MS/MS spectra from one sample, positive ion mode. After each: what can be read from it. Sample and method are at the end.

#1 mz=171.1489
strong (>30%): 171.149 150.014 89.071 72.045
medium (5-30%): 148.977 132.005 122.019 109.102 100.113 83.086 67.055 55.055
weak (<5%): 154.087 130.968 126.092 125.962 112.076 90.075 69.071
Tentatively 3-Cyclohexyl-1,1-dimethylurea, CN(C)C(=O)NC1CCCCC1 (C9H18N2O, [M+H]+). Likely class: Organic carbonic acids and derivatives. (p = 0.63). RT = 4.3 min.
Peak assignments: m/z 171.149 precursor | m/z 109.102 C8H13+ (loss of CH6N2O) | m/z 100.113 C6H14N+ (loss of C3H5NO) | m/z 89.071 C3H9N2O+ (loss of C6H10) | m/z 83.086 C6H11+ (loss of C3H8N2O) | m/z 72.045 C3H6NO+ (loss of C6H13N) | m/z 69.071 C5H9+ (loss of C4H10N2O) | m/z 67.055 C5H7+ (loss of C4H12N2O) | m/z 55.055 C4H7+ (loss of C5H12N2O)
Chance of each structure for C9H18N2O [M+H]+: 3-Cyclohexyl-1,1-dimethylurea, CN(C)C(=O)NC1CCCCC1, p=0.63 | none of these, p=0.37

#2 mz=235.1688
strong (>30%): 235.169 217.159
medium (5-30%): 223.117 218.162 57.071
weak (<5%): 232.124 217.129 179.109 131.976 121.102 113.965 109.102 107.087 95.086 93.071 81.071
[M+H]+ of C15H22O2; a weak lead is Valerenic acid, CC(=CC1CCC(C)C2CCC(C)=C12)C(=O)O or something close to it. (p = 0.56). RT = 4.3 min.
Peak assignments: m/z 235.169 precursor | m/z 217.159 C15H21O+ (loss of H2O) | m/z 107.087 C8H11+ (loss of C7H12O2) | m/z 93.071 C7H9+ (loss of C8H14O2) | m/z 57.071 C4H9+ (loss of C11H14O2)
Chance of each structure for C15H22O2 [M+H]+: Valerenic acid, CC(=CC1CCC(C)C2CCC(C)=C12)C(=O)O, p=0.37 | none of these, p=0.63

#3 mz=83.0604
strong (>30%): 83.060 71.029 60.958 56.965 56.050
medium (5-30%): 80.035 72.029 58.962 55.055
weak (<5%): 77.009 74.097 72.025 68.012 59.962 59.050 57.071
Composition C4H7N2+; not identified further. A better scan would help confirm this. Much of the strong signal is not assigned to this ion. RT = 4.7 min

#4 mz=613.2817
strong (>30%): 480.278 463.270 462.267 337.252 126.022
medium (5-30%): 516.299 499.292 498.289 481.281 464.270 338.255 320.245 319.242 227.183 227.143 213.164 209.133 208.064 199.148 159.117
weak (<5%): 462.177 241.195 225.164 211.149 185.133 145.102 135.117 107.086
[M+NH4]+ of C26H45NO10S2; a weak lead is 3-Sulfocholyltaurine, CC(CCC(=O)NCCS(=O)(=O)O)C1CCC2C3C(O)CC4CC(OS(=O)(=O)O)CCC4(C)C3CC(O)C12C or something close to it. Likely class: Steroids and steroid derivatives. (p = 0.52). RT = 4.3 min.
Peak assignments: m/z 516.299 C26H46NO7S+ (loss of H3NO3S) | m/z 498.289 C23H48NO6S2+ (loss of C3HNO4) | m/z 241.195 C18H25+ | m/z 227.183 C14H27S+ | m/z 227.143 C16H19O+ | m/z 213.164 C16H21+ | m/z 211.149 C16H19+ | m/z 208.064 C7H14NO4S+ | m/z 199.148 C15H19+ | m/z 159.117 C12H15+ | m/z 145.102 C11H13+ | m/z 126.022 C2H8NO3S+
Chance of each structure for C26H45NO10S2 [M+NH4]+: 3-Sulfocholyltaurine, CC(CCC(=O)NCCS(=O)(=O)O)C1CCC2C3C(O)CC4CC(OS(=O)(=O)O)CCC4(C)C3CC(O)C12C, p=0.28 | CC(CCC(=O)NCCS(=O)(=O)O)C1CCC2C3C(OS(=O)(=O)O)CC4CC(O)CCC4(C)C3CC(O)C12C, p=0.14 | CC(CCC(=O)NCCS(=O)(=O)O)C1CCC2C3C(O)CC4CC(O)CCC4(C)C3CC(OS(=O)(=O)O)C12C (in silico), p=0.03 | none of these, p=0.55

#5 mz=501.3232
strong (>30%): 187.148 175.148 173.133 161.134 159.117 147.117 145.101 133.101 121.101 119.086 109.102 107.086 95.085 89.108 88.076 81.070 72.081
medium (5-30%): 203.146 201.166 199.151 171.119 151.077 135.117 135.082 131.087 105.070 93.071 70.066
By mass alone: 145.101 C11H13+, 135.117 C10H15+, 119.086 C9H11+, 109.102 C8H13+, 107.086 C8H11+, 93.071 C7H9+, 89.108 C4H13N2+, 88.076 C4H10NO+, 81.070 C6H9+, 72.081 C4H10N+, 70.066 C4H8N+. Commonly read as 70.066 (proline immonium), though other structures fit. RT = 4.9 min

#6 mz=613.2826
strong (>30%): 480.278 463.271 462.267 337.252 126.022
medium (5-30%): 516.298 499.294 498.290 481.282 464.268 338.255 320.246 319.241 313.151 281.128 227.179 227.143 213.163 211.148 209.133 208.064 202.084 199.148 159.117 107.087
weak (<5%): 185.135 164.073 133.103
[M+NH4]+ of C26H45NO10S2; a weak lead is 3-Sulfocholyltaurine, CC(CCC(=O)NCCS(=O)(=O)O)C1CCC2C3C(O)CC4CC(OS(=O)(=O)O)CCC4(C)C3CC(O)C12C or something close to it. Likely class: Steroids and steroid derivatives. (p = 0.52). RT = 4.5 min.
Peak assignments: m/z 516.298 C26H46NO7S+ (loss of H3NO3S) | m/z 498.290 C23H48NO6S2+ (loss of C3HNO4) | m/z 281.128 C17H17N2O2+ | m/z 227.179 C17H23+ | m/z 227.143 C16H19O+ | m/z 213.163 C16H21+ | m/z 211.148 C16H19+ | m/z 208.064 C7H14NO4S+ | m/z 199.148 C15H19+ | m/z 185.135 C11H21S+ | m/z 164.073 C6H14NO2S+ | m/z 159.117 C12H15+ | m/z 126.022 C2H8NO3S+ | m/z 107.087 C8H11+
Chance of each structure for C26H45NO10S2 [M+NH4]+: 3-Sulfocholyltaurine, CC(CCC(=O)NCCS(=O)(=O)O)C1CCC2C3C(O)CC4CC(OS(=O)(=O)O)CCC4(C)C3CC(O)C12C, p=0.28 | CC(CCC(=O)NCCS(=O)(=O)O)C1CCC2C3C(OS(=O)(=O)O)CC4CC(O)CCC4(C)C3CC(O)C12C, p=0.14 | CC(CCC(=O)NCCS(=O)(=O)O)C1CCC2C3C(O)CC4CC(O)CCC4(C)C3CC(OS(=O)(=O)O)C12C (in silico), p=0.03 | none of these, p=0.55

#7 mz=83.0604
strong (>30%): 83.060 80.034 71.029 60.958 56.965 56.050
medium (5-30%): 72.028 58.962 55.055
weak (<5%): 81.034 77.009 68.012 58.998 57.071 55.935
Composition C4H7N2+; not identified further. A better scan would help confirm this. Much of the strong signal is not assigned to this ion. RT = 4.3 min

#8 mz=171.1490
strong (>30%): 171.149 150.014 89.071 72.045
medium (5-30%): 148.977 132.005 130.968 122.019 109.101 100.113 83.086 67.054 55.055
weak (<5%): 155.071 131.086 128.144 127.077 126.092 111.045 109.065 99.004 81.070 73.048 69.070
Tentatively 3-Cyclohexyl-1,1-dimethylurea, CN(C)C(=O)NC1CCCCC1 (C9H18N2O, [M+H]+). (p = 0.62). RT = 4.2 min.
Peak assignments: m/z 171.149 precursor | m/z 109.101 C8H13+ (loss of CH6N2O) | m/z 100.113 C6H14N+ (loss of C3H5NO) | m/z 89.071 C3H9N2O+ (loss of C6H10) | m/z 83.086 C6H11+ (loss of C3H8N2O) | m/z 72.045 C3H6NO+ (loss of C6H13N) | m/z 69.070 C5H9+ (loss of C4H10N2O) | m/z 67.054 C5H7+ (loss of C4H12N2O) | m/z 55.055 C4H7+ (loss of C5H12N2O)
Chance of each structure for C9H18N2O [M+H]+: 3-Cyclohexyl-1,1-dimethylurea, CN(C)C(=O)NC1CCCCC1, p=0.62 | none of these, p=0.38

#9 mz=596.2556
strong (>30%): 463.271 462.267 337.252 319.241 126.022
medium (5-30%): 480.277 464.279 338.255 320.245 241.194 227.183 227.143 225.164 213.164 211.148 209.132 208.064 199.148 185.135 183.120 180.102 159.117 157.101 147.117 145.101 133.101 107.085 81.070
[M+H]+ of C26H45NO10S2; a weak lead is 3-Sulfocholyltaurine, CC(CCC(=O)NCCS(=O)(=O)O)C1CCC2C3C(O)CC4CC(OS(=O)(=O)O)CCC4(C)C3CC(O)C12C or something close to it. Likely class: Steroids and steroid derivatives. (p = 0.52). RT = 4.4 min.
Peak assignments: m/z 337.252 C24H33O+ | m/z 319.241 C24H31+ | m/z 241.194 C18H25+ | m/z 227.183 C14H27S+ | m/z 227.143 C16H19O+ | m/z 225.164 C17H21+ | m/z 213.164 C16H21+ | m/z 211.148 C16H19+ | m/z 209.132 C16H17+ | m/z 208.064 C7H14NO4S+ | m/z 199.148 C15H19+ | m/z 185.135 C11H21S+ | m/z 183.120 C11H19S+ | m/z 180.102 C10H14NO2+ | m/z 159.117 C12H15+ | m/z 157.101 C12H13+ | m/z 147.117 C11H15+ | m/z 145.101 C11H13+ | m/z 133.101 C10H13+ | m/z 126.022 C2H8NO3S+ | m/z 107.085 C8H11+ | m/z 81.070 C6H9+
Chance of each structure for C26H45NO10S2 [M+H]+: 3-Sulfocholyltaurine, CC(CCC(=O)NCCS(=O)(=O)O)C1CCC2C3C(O)CC4CC(OS(=O)(=O)O)CCC4(C)C3CC(O)C12C, p=0.40 | CC(CCC(=O)NCCS(=O)(=O)O)C1CCC2C3C(OS(=O)(=O)O)CC4CC(O)CCC4(C)C3CC(O)C12C, p=0.13 | CC(CCC(=O)NCCS(=O)(=O)O)C1CCC2C3C(OS(=O)(=O)O)C(O)C4CC(O)CCC4(C)C3CCC12C, p=0.06 | none of these, p=0.41

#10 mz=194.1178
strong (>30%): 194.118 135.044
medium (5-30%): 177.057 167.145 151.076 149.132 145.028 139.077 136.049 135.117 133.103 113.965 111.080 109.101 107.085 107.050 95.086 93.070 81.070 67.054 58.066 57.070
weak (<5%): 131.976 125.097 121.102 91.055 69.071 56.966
Ion C11H16NO2+, likely [M]+ of C11H16NO2; structure open. (p = 0.76). RT = 4.7 min.
Peak assignments: m/z 194.118 precursor | m/z 151.076 C9H11O2+ (loss of C2H5N) | m/z 135.117 C10H15+ (loss of CHNO2) | m/z 135.044 C8H7O2+ (loss of C3H9N) | m/z 125.097 C8H13O+ (loss of C3H3NO) | m/z 111.080 C7H11O+ (loss of C4H5NO) | m/z 109.101 C8H13+ (loss of C3H3NO2) | m/z 107.085 C8H11+ (loss of C3H5NO2) | m/z 107.050 C7H7O+ (loss of C4H9NO) | m/z 95.086 C7H11+ (loss of C4H5NO2) | m/z 93.070 C7H9+ (loss of C4H7NO2) | m/z 91.055 C7H7+ (loss of C4H9NO2) | m/z 81.070 C6H9+ (loss of C5H7NO2) | m/z 69.071 C5H9+ (loss of C6H7NO2) | m/z 67.054 C5H7+ (loss of C6H9NO2) | m/z 58.066 C3H8N+ (loss of C8H8O2) | m/z 57.070 C4H9+ (loss of C7H7NO2)
Chance of each structure for C11H16NO2 [M]+: (4-carboxyphenyl)methyl-trimethylazanium, C[N+](C)(C)Cc1ccc(C(=O)O)cc1, p=0.46 | none of these, p=0.54

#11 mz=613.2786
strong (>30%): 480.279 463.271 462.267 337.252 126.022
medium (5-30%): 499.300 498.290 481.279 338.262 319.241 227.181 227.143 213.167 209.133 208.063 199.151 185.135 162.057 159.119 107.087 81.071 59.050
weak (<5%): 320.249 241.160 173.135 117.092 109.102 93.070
[M+NH4]+ of C26H45NO10S2; a weak lead is 3-Sulfocholyltaurine, CC(CCC(=O)NCCS(=O)(=O)O)C1CCC2C3C(O)CC4CC(OS(=O)(=O)O)CCC4(C)C3CC(O)C12C or something close to it. (p = 0.52). RT = 4.7 min.
Peak assignments: m/z 499.300 C25H43N2O8+ (loss of CH6O2S2) | m/z 498.290 C23H48NO6S2+ (loss of C3HNO4) | m/z 227.143 C16H19O+ | m/z 213.167 C13H25S+ | m/z 208.063 C7H14NO4S+ | m/z 199.151 C12H23S+ | m/z 185.135 C11H21S+ | m/z 162.057 C6H12NO2S+ | m/z 159.119 C9H19S+ | m/z 126.022 C2H8NO3S+ | m/z 117.092 C6H13O2+ | m/z 109.102 C8H13+ | m/z 107.087 C8H11+ | m/z 93.070 C7H9+ | m/z 81.071 C6H9+ | m/z 59.050 C3H7O+
Chance of each structure for C26H45NO10S2 [M+NH4]+: 3-Sulfocholyltaurine, CC(CCC(=O)NCCS(=O)(=O)O)C1CCC2C3C(O)CC4CC(OS(=O)(=O)O)CCC4(C)C3CC(O)C12C, p=0.28 | CC(CCC(=O)NCCS(=O)(=O)O)C1CCC2C3C(OS(=O)(=O)O)CC4CC(O)CCC4(C)C3CC(O)C12C, p=0.14 | CC(CCC(=O)NCCS(=O)(=O)O)C1CCC2C3C(O)CC4CC(O)CCC4(C)C3CC(OS(=O)(=O)O)C12C (in silico), p=0.03 | none of these, p=0.55

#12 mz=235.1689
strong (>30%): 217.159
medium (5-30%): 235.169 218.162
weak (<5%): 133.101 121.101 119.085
[M+H]+ of C15H22O2; a weak lead is Valerenic acid, CC(=CC1CCC(C)C2CCC(C)=C12)C(=O)O or something close to it. (p = 0.58). RT = 4.1 min.
Peak assignments: m/z 235.169 precursor | m/z 217.159 C15H21O+ (loss of H2O)
Chance of each structure for C15H22O2 [M+H]+: Valerenic acid, CC(=CC1CCC(C)C2CCC(C)=C12)C(=O)O, p=0.38 | none of these, p=0.62

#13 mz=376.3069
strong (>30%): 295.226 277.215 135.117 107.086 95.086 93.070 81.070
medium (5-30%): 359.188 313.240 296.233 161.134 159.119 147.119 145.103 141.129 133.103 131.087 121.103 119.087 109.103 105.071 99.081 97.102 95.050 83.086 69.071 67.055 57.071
Ranked ion formulas (unconfirmed): C20H42NO5+, score 0.61. Under C20H42NO5+: peaks explained: 313.240 C18H33O4+, 295.226 C18H31O3+, 277.215 C18H29O2+, 135.117 C10H15+, 119.087 C9H11+, 109.103 C8H13+, 107.086 C8H11+, 105.071 C8H9+, 99.081 C6H11O+, 97.102 C7H13+, 95.086 C7H11+, 95.050 C6H7O+, 93.070 C7H9+, 83.086 C6H11+, 81.070 C6H9+, 69.071 C5H9+, 67.055 C5H7+, 57.071 C4H9+. RT = 4.3 min

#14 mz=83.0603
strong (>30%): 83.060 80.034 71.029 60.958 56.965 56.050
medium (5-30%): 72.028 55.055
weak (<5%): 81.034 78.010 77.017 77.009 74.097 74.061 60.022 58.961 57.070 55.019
Composition C4H7N2+; not identified further. A better scan would help confirm this. Much of the strong signal is not assigned to this ion. RT = 4.1 min

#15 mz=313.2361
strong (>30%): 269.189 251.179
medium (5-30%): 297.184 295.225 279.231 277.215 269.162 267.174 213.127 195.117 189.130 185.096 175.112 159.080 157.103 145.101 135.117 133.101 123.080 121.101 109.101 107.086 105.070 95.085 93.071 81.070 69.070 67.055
Tentative composition C18H33O4+. Much of the strong signal is not assigned to this ion. RT = 4.1 min

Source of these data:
Sample origin: Mus musculus
Mass spectrometer: Q-Exactive
Study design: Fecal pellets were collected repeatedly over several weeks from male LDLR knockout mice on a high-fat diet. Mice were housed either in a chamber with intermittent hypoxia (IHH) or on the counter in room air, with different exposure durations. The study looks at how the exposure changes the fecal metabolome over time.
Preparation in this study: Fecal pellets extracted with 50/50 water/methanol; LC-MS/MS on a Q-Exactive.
Genotype: LDLR knockout
Material: feces
Time: collection 1
Dose: 4 weeks
Extract: 50/50 water/methanol
Latitude and longitude as deposited: 32.84 N, 117.26 W
Treatment: room air control
Cage: 11
Medium: high-fat diet
Setting: On counter
Dataset: Mouse Fecal Metabolites
